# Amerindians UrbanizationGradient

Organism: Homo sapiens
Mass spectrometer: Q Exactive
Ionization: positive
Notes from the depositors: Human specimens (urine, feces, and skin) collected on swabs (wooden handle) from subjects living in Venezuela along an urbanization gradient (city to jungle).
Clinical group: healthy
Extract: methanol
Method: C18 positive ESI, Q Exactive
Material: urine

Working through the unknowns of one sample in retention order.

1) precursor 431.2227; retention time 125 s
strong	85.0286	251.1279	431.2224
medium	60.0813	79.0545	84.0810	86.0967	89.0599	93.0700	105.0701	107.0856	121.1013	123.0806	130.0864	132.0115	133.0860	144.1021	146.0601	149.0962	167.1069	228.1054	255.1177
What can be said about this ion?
Ion formula probably C20H35N2O6S+.
Fragment ions: 431.2224: C20H35N2O6S+ precursor | 255.1177: C12H19N2O2S+ | 251.1279: C14H19O4+ | 228.1054: C11H18NO2S+ | 167.1069: C10H15O2+ | 149.0962: C10H13O+ | 146.0601: C9H8NO+ | 144.1021: C7H14NO2+ | 133.0860: C6H13O3+ | 132.0115: C4H6NO2S+ | 130.0864: C6H12NO2+ | 123.0806: C8H11O+ | 121.1013: C9H13+ | 107.0856: C8H11+ | 105.0701: C8H9+ | 93.0700: C7H9+ | 89.0599: C4H9O2+ | 86.0967: C5H12N+ | 85.0286: C4H5O2+ | 84.0810: C5H10N+ | 79.0545: C6H7+ | 60.0813: C3H10N+

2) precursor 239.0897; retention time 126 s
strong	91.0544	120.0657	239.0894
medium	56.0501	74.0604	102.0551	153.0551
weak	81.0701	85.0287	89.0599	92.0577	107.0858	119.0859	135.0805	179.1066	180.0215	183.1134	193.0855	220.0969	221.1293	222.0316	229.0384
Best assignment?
The ion is C10H16NaO5+. Another ion of the same compound would help confirm this.

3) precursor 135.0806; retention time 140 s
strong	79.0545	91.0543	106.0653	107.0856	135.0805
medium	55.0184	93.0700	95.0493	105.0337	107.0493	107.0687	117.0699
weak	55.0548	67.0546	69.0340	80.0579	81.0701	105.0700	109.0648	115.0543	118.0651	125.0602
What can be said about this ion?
The ion is C9H11O+.
Fragment ions: 135.0805: C9H11O+ precursor | 117.0699: C9H9+ (H2O lost) | 109.0648: C7H9O+ (C2H2 lost) | 107.0856: C8H11+ (CO lost) | 107.0493: C7H7O+ (C2H4 lost) | 105.0700: C8H9+ (CH2O lost) | 105.0337: C7H5O+ (C2H6 lost) | 95.0493: C6H7O+ (C3H4 lost) | 93.0700: C7H9+ (C2H2O lost) | 91.0543: C7H7+ (C2H4O lost) | 79.0545: C6H7+ (C3H4O lost) | 67.0546: C5H7+ (C4H4O lost) | 55.0184: C3H3O+ (C6H8 lost)

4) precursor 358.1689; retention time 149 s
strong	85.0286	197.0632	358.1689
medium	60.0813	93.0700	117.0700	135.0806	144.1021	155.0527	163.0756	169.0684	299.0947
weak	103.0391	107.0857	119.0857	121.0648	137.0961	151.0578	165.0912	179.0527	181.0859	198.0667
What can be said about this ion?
Precursor loses C3H9N to 299.0947. Candidate ion formulas, none certain: C17H28NO5S+ (100% of fragment height). If C17H28NO5S+: fragment formulas: 299.0947 C14H19O5S+, 197.0632 C10H13O2S+, 181.0859 C10H13O3+, 179.0527 C10H11OS+, 169.0684 C9H13OS+, 165.0912 C10H13O2+, 163.0756 C10H11O2+, 155.0527 C8H11OS+, 151.0578 C9H11S+, 144.1021 C7H14NO2+, 137.0961 C9H13O+, 135.0806 C9H11O+, 121.0648 C8H9O+, 119.0857 C9H11+, 117.0700 C9H9+, 107.0857 C8H11+, 103.0391 C4H7O3+, 93.0700 C7H9+, 85.0286 C4H5O2+, 60.0813 C3H10N+. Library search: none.

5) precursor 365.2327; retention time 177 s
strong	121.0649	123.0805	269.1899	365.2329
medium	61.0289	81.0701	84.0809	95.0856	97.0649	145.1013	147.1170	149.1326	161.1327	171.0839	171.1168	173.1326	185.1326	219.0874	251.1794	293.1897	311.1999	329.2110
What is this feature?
Precursor loses 2 H2O to 329.2110, 3 H2O to 311.1999. Low-mass fragments fit 173.1326 C13H17+, 171.1168 C13H15+, 161.1327 C12H17+, 149.1326 C11H17+, 147.1170 C11H15+, 145.1013 C11H13+, 95.0856 C7H11+, 84.0809 C5H10N+, 81.0701 C6H9+, 61.0289 C2H5O2+. Often a marker: 84.0809 (lysine or pipecolate immonium); isomers are possible. No formula scored well. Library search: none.

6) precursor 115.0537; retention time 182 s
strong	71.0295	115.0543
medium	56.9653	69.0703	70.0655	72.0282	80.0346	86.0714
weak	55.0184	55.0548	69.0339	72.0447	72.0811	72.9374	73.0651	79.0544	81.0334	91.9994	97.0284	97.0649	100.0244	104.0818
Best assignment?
Low-mass fragments fit 79.0544 C6H7+. No formula scored well. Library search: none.

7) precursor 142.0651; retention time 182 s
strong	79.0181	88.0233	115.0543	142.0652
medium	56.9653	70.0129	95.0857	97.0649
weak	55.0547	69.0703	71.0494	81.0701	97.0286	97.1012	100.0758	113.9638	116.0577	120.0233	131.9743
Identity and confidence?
The ion is C10H8N+. May be an in-source fragment. Some main peaks are unassigned, so the spectrum may be mixed.

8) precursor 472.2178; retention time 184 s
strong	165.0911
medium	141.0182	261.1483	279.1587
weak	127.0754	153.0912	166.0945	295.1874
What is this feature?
Likely alpha-CEHC glucuronide, Cc1c(C)c2c(c(C)c1OC1OC(C(=O)O)C(O)C(O)C1O)CCC(C)(CCC(=O)O)O2 or a close isomer (C22H30O10, [M+NH4]+). Likely class: Organooxygen compounds.
Fragment ions: 279.1587: C16H23O4+ | 261.1483: C16H21O3+ | 165.0911: C10H13O2+ | 141.0182: C6H5O4+
Candidates for C22H30O10 [M+NH4]+, with the chance of each: alpha-CEHC glucuronide, Cc1c(C)c2c(c(C)c1OC1OC(C(=O)O)C(O)C(O)C1O)CCC(C)(CCC(=O)O)O2, p=0.36 | something else, p=0.64

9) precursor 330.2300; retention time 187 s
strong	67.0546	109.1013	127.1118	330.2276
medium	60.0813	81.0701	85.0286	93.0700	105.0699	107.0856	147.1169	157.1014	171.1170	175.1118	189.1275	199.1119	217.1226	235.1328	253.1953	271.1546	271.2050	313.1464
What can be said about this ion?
Tentatively the lipid CAR 10:1;O (C17H31NO5, [M+H]+).
Fragment ions: 330.2276: C17H32NO5+ precursor | 271.1546: C14H23O5+ (C3H9N lost) | 235.1328: C14H19O3+ (C3H13NO2 lost) | 217.1226: C14H17O2+ | 199.1119: C14H15O+ | 175.1118: C12H15O+ | 171.1170: C13H15+ | 157.1014: C12H13+ | 147.1169: C11H15+ | 127.1118: C8H15O+ | 109.1013: C8H13+ | 107.0856: C8H11+ | 105.0699: C8H9+ | 93.0700: C7H9+ | 85.0286: C4H5O2+ | 81.0701: C6H9+ | 67.0546: C5H7+ | 60.0813: C3H10N+

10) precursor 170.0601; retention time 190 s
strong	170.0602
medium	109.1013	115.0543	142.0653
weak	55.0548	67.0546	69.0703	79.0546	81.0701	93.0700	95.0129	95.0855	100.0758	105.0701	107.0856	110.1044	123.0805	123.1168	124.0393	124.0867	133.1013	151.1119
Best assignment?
The ion is C11H8NO+. A better scan would help confirm this.

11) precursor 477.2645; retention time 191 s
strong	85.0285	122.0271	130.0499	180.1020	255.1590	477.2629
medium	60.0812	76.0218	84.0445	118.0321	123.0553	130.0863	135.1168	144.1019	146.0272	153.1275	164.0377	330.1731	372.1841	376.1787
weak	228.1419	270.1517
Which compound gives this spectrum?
Likely formula C22H40N2O7S ([M+H]+, ion C22H41N2O7S+).
Fragment ions: 477.2629: C22H41N2O7S+ precursor | 376.1787: C17H30NO6S+ | 372.1841: C18H30NO5S+ | 330.1731: C16H28NO4S+ | 270.1517: C14H24NO2S+ | 255.1590: C14H23O4+ | 228.1419: C12H22NOS+ | 180.1020: C10H14NO2+ | 164.0377: C5H10NO3S+ | 153.1275: C10H17O+ | 146.0272: C5H8NO2S+ | 144.1019: C7H14NO2+ | 135.1168: C10H15+ | 130.0863: C6H12NO2+ | 130.0499: C5H8NO3+ | 123.0553: C6H7N2O+ | 122.0271: C3H8NO2S+ | 118.0321: C4H8NOS+ | 85.0285: C4H5O2+ | 84.0445: C4H6NO+ | 76.0218: C2H6NS+ | 60.0812: C3H10N+

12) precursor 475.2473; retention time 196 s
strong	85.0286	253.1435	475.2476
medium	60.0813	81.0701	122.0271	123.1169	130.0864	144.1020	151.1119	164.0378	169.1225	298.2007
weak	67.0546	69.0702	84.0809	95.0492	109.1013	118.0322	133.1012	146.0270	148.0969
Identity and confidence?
Likely formula C22H38N2O7S ([M+H]+, ion C22H39N2O7S+).
Fragment ions: 475.2476: C22H39N2O7S+ precursor | 298.2007: C16H28NO4+ | 253.1435: C14H21O4+ | 169.1225: C10H17O2+ | 164.0378: C5H10NO3S+ | 151.1119: C10H15O+ | 144.1020: C7H14NO2+ | 130.0864: C6H12NO2+ | 123.1169: C9H15+ | 122.0271: C3H8NO2S+ | 109.1013: C8H13+ | 95.0492: C6H7O+ | 85.0286: C4H5O2+ | 81.0701: C6H9+ | 67.0546: C5H7+ | 60.0813: C3H10N+
Candidates for C22H38N2O7S [M+H]+, with the chance of each: CCCCCC=CC(CC(=O)OC(CC(=O)[O-])C[N+](C)(C)C)SCC(NC(C)=O)C(=O)O (in silico), p=0.15 | something else, p=0.85

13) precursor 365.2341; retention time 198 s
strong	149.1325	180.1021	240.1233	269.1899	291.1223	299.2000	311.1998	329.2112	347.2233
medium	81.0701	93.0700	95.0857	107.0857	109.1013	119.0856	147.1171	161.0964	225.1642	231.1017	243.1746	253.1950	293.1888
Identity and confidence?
Ion formula probably C21H33O5+. Another ion of the same compound would help confirm this.
Fragment ions: 347.2233: C21H31O4+ (H2O lost) | 329.2112: C21H29O3+ (2 H2O lost) | 311.1998: C21H27O2+ (3 H2O lost) | 299.2000: C20H27O2+ (CH6O3 lost) | 293.1888: C21H25O+ (H8O4 lost) | 269.1899: C19H25O+ (C2H8O4 lost) | 253.1950: C19H25+ | 243.1746: C17H23O+ | 161.0964: C11H13O+ | 149.1325: C11H17+ | 147.1171: C11H15+ | 119.0856: C9H11+ | 109.1013: C8H13+ | 107.0857: C8H11+ | 95.0857: C7H11+ | 93.0700: C7H9+ | 81.0701: C6H9+

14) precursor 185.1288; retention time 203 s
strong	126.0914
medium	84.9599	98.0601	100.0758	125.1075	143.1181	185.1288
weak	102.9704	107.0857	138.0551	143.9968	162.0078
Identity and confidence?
Likely formula C9H16N2O2 ([M+H]+, ion C9H17N2O2+).
Fragment ions: 185.1288: C9H17N2O2+ precursor | 143.1181: C7H15N2O+ (C2H2O lost) | 126.0914: C7H12NO+ (C2H5NO lost) | 125.1075: C7H13N2+ (C2H4O2 lost) | 100.0758: C5H10NO+ (C4H7NO lost) | 98.0601: C5H8NO+ (C4H9NO lost)
Candidates for C9H16N2O2 [M+H]+, with the chance of each: N-[3-(2-oxopyrrolidin-1-yl)propyl]acetamide, CC(=O)NCCCN1CCCC1=O, p=0.43 | something else, p=0.57

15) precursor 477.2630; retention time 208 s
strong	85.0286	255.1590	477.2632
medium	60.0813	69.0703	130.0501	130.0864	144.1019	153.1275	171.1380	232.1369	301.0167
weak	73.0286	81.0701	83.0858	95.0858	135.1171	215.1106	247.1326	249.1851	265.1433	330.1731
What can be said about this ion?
Likely formula C22H40N2O7S ([M+H]+, ion C22H41N2O7S+).
Fragment ions: 477.2632: C22H41N2O7S+ precursor | 330.1731: C16H28NO4S+ | 265.1433: C15H21O4+ | 255.1590: C14H23O4+ | 247.1326: C15H19O3+ | 232.1369: C11H22NO2S+ | 215.1106: C11H19O2S+ | 171.1380: C10H19O2+ | 153.1275: C10H17O+ | 144.1019: C7H14NO2+ | 130.0864: C6H12NO2+ | 130.0501: C5H8NO3+ | 85.0286: C4H5O2+ | 69.0703: C5H9+ | 60.0813: C3H10N+
Candidates for C22H40N2O7S [M+H]+, with the chance of each: CCCCCCCC(CC(=O)OC(CC(=O)[O-])C[N+](C)(C)C)SCC(NC(C)=O)C(=O)O (in silico), p=0.13 | something else, p=0.87

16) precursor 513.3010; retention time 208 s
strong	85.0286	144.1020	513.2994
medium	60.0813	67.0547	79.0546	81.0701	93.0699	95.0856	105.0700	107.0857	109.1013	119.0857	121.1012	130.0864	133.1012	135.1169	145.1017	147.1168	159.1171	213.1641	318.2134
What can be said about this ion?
Low-mass fragments fit 159.1171 C12H15+, 147.1168 C11H15+, 145.1017 C11H13+, 135.1169 C10H15+, 133.1012 C10H13+, 121.1012 C9H13+, 119.0857 C9H11+, 109.1013 C8H13+, 107.0857 C8H11+, 105.0700 C8H9+, 95.0856 C7H11+, 93.0699 C7H9+, 85.0286 C4H5O2+, 81.0701 C6H9+, 79.0546 C6H7+, 67.0547 C5H7+, 60.0813 C3H10N+. Often a marker: 85.0286 (the acylcarnitine marker); isomers are possible. Candidate ion formulas, none certain: C22H45N2O11+ (100% of fragment height). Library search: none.

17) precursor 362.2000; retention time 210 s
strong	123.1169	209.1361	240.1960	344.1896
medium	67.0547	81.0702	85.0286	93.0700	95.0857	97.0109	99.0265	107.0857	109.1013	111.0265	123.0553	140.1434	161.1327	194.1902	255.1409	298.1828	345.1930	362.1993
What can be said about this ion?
Likely formula C17H31NO5S ([M+H]+, ion C17H32NO5S+).
Fragment ions: 362.1993: C17H32NO5S+ precursor | 344.1896: C17H30NO4S+ (H2O lost) | 298.1828: C16H28NO2S+ (CH2O2 + H2O lost) | 255.1409: C14H23O2S+ | 240.1960: C14H26NO2+ | 209.1361: C13H21S+ | 194.1902: C13H24N+ | 161.1327: C12H17+ | 140.1434: C9H18N+ | 123.1169: C9H15+ | 111.0265: C6H7S+ | 109.1013: C8H13+ | 107.0857: C8H11+ | 99.0265: C5H7S+ | 97.0109: C5H5S+ | 95.0857: C7H11+ | 93.0700: C7H9+ | 85.0286: C4H5O2+ | 81.0702: C6H9+ | 67.0547: C5H7+

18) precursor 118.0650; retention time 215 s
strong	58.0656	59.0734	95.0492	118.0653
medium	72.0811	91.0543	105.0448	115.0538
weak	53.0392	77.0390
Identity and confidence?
The ion is C8H8N+.

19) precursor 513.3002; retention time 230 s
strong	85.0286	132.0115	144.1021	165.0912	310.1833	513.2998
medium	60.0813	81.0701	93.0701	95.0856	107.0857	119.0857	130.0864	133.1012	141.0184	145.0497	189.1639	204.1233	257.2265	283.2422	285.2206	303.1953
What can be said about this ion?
Low-mass fragments fit 133.1012 C10H13+, 119.0857 C9H11+, 107.0857 C8H11+, 95.0856 C7H11+, 93.0701 C7H9+, 85.0286 C4H5O2+, 81.0701 C6H9+, 60.0813 C3H10N+. Often a marker: 85.0286 (the acylcarnitine marker); isomers are possible. Candidate ion formulas, none certain: C26H45N2O6S+ (100% of fragment height). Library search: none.

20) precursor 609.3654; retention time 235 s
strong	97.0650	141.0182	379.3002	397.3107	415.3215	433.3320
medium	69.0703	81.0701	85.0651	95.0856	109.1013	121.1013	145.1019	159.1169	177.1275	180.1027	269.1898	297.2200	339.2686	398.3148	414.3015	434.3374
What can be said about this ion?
Likely formula C33H52O10 ([M+H]+, ion C33H53O10+). Likely class: Steroids and steroid derivatives.
Fragment ions: 433.3320: C27H45O4+ | 415.3215: C27H43O3+ | 397.3107: C27H41O2+ | 379.3002: C27H39O+ | 339.2686: C24H35O+ | 297.2200: C21H29O+ | 269.1898: C19H25O+ | 177.1275: C12H17O+ | 159.1169: C12H15+ | 145.1019: C11H13+ | 141.0182: C6H5O4+ | 121.1013: C9H13+ | 109.1013: C8H13+ | 97.0650: C6H9O+ | 95.0856: C7H11+ | 85.0651: C5H9O+ | 81.0701: C6H9+ | 69.0703: C5H9+

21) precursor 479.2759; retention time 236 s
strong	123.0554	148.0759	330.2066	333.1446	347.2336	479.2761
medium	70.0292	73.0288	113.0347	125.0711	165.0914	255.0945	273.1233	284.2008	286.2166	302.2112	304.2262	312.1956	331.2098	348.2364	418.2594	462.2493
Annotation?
Ion formula probably C25H39N2O7+. A better scan would help confirm this.
Fragment ions: 479.2761: C25H39N2O7+ precursor | 462.2493: C25H36NO7+ (NH3 lost) | 418.2594: C24H36NO5+ (CH3NO2 lost) | 347.2336: C20H31N2O3+ | 333.1446: C17H21N2O5+ | 330.2066: C20H28NO3+ | 312.1956: C20H26NO2+ | 304.2262: C19H30NO2+ | 302.2112: C19H28NO2+ | 286.2166: C19H28NO+ | 284.2008: C19H26NO+ | 273.1233: C15H17N2O3+ | 165.0914: C10H13O2+ | 148.0759: C9H10NO+ | 125.0711: C6H9N2O+ | 123.0554: C6H7N2O+ | 113.0347: C4H5N2O2+ | 73.0288: C3H5O2+ | 70.0292: C3H4NO+

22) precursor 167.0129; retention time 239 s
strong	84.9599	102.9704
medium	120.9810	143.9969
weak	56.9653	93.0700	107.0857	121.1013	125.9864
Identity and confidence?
Reads as inorganic or metal-containing ion.
